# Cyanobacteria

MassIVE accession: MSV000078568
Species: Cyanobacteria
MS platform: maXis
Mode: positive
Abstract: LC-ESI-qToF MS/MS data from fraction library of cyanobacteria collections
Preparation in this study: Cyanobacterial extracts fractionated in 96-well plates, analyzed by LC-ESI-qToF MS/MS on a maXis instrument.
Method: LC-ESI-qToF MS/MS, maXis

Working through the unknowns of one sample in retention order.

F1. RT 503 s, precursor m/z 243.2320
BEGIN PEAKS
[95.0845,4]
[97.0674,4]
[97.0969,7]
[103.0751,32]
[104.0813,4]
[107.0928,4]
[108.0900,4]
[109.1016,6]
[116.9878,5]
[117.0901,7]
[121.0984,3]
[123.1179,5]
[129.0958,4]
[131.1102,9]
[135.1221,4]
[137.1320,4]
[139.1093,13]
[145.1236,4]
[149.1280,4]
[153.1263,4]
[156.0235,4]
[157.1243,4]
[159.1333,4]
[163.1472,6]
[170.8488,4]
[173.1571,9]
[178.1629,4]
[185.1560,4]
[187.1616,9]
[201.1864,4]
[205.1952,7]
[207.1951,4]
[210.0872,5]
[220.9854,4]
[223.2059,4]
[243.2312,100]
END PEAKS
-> Likely formula C15H30O2 ([M+H]+, ion C15H31O2+).

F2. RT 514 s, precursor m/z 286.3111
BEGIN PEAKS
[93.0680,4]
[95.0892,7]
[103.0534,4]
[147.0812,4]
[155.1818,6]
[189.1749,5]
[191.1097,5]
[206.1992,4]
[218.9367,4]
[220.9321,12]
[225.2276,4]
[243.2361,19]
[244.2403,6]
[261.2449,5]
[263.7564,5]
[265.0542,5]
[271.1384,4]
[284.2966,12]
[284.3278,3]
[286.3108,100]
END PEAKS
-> Tentative composition C18H40NO+. This scan alone may not settle the call.

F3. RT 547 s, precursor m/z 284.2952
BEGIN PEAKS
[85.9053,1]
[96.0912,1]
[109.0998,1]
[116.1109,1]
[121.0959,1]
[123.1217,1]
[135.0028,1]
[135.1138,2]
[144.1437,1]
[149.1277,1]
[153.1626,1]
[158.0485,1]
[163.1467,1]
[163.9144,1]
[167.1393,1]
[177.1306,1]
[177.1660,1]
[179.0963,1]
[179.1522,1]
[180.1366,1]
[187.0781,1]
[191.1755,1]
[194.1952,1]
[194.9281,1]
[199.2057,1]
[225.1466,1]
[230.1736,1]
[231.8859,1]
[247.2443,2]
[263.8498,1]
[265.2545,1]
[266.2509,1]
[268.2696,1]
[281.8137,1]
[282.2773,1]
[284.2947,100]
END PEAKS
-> Tentative composition C18H38NO+.

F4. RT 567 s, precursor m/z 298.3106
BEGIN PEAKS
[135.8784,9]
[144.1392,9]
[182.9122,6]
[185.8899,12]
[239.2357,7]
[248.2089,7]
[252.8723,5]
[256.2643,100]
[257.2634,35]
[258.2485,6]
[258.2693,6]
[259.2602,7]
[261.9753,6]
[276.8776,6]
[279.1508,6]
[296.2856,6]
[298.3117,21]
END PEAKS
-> Likely formula C19H39NO ([M+H]+, ion C19H40NO+). Class: Fatty Acyls. This scan alone may not settle the call.
Assigned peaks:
- m/z 298.3117 C19H40NO+ precursor
- m/z 256.2643 C16H34NO+
- m/z 239.2357 C16H31O+
- m/z 144.1392 C8H18NO+
Candidates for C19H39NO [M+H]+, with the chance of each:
- Palmitoylisopropylamide, CCCCCCCCCCCCCCCC(=O)NC(C)C, p=30%
- Hexadecanoic acid propylamide, CCCCCCCCCCCCCCCC(=O)NCCC, p=3%
- something else, p=67%

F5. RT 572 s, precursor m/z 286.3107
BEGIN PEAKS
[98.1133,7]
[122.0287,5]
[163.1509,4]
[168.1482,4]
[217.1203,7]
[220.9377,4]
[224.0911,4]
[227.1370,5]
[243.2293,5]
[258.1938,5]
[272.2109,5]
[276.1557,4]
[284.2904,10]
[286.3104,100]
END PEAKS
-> Ion formula C18H40NO+; adduct and structure open. This scan alone may not settle the call.

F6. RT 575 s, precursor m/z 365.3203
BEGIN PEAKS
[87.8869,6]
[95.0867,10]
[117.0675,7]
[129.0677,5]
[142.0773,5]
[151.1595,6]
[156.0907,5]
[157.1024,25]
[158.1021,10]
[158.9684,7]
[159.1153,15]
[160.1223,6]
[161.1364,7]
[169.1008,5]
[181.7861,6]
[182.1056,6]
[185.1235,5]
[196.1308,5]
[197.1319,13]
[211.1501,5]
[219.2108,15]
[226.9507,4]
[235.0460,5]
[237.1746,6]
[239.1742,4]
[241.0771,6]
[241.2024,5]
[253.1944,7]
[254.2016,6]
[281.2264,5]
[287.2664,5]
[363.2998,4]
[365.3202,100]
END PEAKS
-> Tentative composition C27H41+.

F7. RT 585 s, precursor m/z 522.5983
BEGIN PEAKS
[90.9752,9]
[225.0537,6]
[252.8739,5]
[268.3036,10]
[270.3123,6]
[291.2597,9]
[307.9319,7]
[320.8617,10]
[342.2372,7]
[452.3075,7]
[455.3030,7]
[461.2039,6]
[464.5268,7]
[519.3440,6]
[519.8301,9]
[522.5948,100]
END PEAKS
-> Tentative composition C36H76N+. This scan alone may not settle the call.

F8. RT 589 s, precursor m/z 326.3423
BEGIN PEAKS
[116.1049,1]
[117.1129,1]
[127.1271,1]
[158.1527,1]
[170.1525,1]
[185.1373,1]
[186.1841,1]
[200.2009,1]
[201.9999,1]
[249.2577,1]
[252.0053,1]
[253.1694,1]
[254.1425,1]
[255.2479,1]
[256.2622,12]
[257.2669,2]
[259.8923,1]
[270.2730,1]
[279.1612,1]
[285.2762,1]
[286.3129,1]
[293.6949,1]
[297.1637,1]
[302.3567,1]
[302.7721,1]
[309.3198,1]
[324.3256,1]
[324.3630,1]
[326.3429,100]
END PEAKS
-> [M+H]+ of C21H43NO; probably amylamine-C16:0, CCCCCCCCCCCCCCCC(=O)NCCCCC or a near isomer.
Assigned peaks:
- m/z 326.3429 C21H44NO+ precursor
- m/z 286.3129 C18H40NO+
- m/z 256.2622 C16H34NO+
- m/z 249.2577 C18H33+
- m/z 200.2009 C12H26NO+
- m/z 186.1841 C11H24NO+
- m/z 170.1525 C10H20NO+
- m/z 158.1527 C9H20NO+
Candidates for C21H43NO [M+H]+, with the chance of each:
- amylamine-C16:0, CCCCCCCCCCCCCCCC(=O)NCCCCC, p=21%
- something else, p=79%

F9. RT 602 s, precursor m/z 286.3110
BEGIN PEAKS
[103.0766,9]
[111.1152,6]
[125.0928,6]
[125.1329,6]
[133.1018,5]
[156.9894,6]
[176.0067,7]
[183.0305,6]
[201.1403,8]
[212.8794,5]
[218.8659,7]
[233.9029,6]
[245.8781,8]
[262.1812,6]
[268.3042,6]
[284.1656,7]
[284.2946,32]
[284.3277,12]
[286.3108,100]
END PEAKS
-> Ion formula C18H40NO+; adduct and structure open. This scan alone may not settle the call.

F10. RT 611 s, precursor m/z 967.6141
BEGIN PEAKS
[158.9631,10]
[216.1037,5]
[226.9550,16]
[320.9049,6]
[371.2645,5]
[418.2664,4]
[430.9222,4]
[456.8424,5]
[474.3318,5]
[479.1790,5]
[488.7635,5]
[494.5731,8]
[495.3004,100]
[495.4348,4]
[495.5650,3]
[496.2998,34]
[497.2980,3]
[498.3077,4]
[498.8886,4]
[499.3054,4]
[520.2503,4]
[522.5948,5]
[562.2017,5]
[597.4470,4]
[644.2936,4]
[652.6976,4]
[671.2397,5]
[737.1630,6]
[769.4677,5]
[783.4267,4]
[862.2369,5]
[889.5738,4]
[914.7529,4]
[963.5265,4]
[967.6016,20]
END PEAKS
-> Likely formula C29H45O3P ([2M+Na]+, ion C58H90NaO6P2+). Class: Benzene and substituted derivatives. This ion alone may not settle the call.
Assigned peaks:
- m/z 967.6016 C58H90NaO6P2+ precursor
- m/z 783.4267 C46H66NaO5P2+

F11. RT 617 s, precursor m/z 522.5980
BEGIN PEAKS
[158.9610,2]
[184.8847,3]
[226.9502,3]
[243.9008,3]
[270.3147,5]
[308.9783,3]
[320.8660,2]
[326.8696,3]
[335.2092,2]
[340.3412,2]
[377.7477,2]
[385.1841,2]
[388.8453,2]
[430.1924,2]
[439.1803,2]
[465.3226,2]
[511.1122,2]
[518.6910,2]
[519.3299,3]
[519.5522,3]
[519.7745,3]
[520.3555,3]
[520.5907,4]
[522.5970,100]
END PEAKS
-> Tentative composition C36H76N+.

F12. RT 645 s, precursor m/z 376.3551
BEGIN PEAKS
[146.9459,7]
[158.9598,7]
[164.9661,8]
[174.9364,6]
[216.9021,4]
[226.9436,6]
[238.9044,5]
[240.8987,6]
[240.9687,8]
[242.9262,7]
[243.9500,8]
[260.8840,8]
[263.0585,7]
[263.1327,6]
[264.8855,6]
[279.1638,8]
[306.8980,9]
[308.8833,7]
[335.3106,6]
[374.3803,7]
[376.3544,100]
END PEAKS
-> Tentative composition C23H47NNaO+. This ion alone may not settle the call.

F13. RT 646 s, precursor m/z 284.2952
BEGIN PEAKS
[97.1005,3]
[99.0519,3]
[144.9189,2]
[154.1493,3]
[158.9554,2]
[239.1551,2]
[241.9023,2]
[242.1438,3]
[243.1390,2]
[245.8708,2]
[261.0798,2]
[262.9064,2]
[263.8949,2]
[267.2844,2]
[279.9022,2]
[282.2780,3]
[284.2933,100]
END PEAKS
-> Tentative composition C18H38NO+.

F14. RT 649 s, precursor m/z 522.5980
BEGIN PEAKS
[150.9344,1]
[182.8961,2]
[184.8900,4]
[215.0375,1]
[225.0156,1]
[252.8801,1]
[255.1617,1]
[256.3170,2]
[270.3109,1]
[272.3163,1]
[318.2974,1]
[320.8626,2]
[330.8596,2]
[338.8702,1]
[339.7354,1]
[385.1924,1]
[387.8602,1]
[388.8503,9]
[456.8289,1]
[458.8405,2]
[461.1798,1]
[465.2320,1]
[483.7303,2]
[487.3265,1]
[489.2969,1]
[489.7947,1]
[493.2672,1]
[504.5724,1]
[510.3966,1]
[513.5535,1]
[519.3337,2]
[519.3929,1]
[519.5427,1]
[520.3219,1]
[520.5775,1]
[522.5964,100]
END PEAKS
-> Tentative composition C36H76N+. This scan alone may not settle the call.

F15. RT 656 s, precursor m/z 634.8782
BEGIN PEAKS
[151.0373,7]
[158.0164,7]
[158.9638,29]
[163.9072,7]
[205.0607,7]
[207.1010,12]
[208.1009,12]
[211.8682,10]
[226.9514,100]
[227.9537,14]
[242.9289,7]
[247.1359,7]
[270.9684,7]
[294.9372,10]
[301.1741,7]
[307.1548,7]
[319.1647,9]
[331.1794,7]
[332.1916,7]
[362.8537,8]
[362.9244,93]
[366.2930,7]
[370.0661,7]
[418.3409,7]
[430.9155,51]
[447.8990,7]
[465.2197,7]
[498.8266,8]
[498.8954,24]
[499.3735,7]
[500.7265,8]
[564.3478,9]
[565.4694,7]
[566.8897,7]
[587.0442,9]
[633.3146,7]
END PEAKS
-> Reads as inorganic or metal-containing ion. This scan alone may not settle the call.
